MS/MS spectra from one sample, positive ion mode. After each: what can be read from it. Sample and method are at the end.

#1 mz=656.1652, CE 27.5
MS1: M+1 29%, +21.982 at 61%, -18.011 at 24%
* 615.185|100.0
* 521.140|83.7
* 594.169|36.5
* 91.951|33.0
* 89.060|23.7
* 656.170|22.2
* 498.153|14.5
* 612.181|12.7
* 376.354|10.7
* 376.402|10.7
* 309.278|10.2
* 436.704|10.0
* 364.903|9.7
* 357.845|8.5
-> Neutral losses: CO2 to 612.181. Fragments with one fitting formula: 89.060 C4H9O2+. It comes off at 3.8 min.

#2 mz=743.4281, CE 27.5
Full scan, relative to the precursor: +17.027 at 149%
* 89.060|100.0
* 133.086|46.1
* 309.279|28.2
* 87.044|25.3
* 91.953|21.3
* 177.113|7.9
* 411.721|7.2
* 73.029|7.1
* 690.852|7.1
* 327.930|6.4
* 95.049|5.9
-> Fragments with one fitting formula: 89.060 C4H9O2+, 87.044 C4H7O2+, 73.029 C3H5O2+. It comes off at 3.6 min.

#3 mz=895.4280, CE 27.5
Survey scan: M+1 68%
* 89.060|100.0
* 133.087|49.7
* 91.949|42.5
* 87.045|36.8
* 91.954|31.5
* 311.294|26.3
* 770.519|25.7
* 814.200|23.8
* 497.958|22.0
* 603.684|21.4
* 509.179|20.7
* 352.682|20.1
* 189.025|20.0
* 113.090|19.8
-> Fragments with one fitting formula: 89.060 C4H9O2+, 87.045 C4H7O2+. It comes off at 3.8 min.

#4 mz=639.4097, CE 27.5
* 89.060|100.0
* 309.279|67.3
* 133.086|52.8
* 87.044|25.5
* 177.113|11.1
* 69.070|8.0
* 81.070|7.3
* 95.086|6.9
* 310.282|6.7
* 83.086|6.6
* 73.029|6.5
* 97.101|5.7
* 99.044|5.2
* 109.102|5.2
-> Ranked ion formulas (unconfirmed): C35H59O10+ (score 0.14, explains 96%). Fragments with one fitting formula: 109.102 C8H13+, 97.101 C7H13+, 95.086 C7H11+, 89.060 C4H9O2+, 87.044 C4H7O2+, 83.086 C6H11+, 81.070 C6H9+, 73.029 C3H5O2+, 69.070 C5H9+. The spectrum may be mixed. It comes off at 3.5 min.

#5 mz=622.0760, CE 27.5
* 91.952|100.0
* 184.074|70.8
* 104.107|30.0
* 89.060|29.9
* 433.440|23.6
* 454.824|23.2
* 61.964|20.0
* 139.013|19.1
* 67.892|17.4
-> Fragments with one fitting formula: 139.013 C5H3N2O3+, 104.107 C5H14NO+, 89.060 C4H9O2+. It comes off at 3.6 min.

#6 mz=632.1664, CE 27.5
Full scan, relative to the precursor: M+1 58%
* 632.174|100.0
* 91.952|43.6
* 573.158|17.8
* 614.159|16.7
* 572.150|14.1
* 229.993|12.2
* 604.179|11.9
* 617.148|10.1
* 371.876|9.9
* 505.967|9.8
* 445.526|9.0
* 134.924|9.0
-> Neutral losses: H2O to 614.159, C2H4O2 to 572.150. It comes off at 3.8 min.

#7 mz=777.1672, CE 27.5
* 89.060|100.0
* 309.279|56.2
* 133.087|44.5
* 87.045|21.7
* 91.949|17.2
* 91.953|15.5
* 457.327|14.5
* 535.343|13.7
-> Fragments with one fitting formula: 89.060 C4H9O2+, 87.045 C4H7O2+. The spectrum may be mixed. It comes off at 3.5 min.

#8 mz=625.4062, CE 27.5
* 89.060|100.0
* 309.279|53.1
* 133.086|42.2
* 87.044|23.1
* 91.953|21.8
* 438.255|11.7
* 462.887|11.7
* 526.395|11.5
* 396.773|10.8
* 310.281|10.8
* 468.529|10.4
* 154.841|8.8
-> Fragments with one fitting formula: 89.060 C4H9O2+, 87.044 C4H7O2+. It comes off at 3.7 min.

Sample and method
Sample origin: Mus musculus
Mass spectrometer: Thermo Q Exactive Orbitrap
Run details: treatment: vehicle; medium: linoleic acid-enriched diet; material: blood plasma; diet: LA; chromatography: Reversed phase; Thermo Acclaim C30 (150 x 2.1mm,3um)
Dataset: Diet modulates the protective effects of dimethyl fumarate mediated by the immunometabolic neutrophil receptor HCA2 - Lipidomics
